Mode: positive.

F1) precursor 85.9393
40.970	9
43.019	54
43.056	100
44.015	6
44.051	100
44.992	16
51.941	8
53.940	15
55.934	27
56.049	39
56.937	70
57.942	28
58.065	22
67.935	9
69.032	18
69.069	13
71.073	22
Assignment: No confident match or formula.

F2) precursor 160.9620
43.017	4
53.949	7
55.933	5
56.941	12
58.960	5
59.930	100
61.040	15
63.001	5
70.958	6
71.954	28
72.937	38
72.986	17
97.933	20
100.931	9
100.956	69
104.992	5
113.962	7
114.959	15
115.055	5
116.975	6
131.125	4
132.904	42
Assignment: Likely inorganic or metal-containing ion.

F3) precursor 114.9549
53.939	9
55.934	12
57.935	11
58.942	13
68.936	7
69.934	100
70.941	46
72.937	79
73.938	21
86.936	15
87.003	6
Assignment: Likely inorganic or metal-containing ion.

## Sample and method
Sample origin: Homo sapiens
Mass spectrometer: 6545 Q-TOF LC/MS
Study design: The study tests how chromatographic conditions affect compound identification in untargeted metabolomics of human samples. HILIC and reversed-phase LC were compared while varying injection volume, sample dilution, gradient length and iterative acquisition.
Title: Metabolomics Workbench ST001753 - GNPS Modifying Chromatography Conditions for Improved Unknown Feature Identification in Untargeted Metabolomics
Tags: GNPS
Accession: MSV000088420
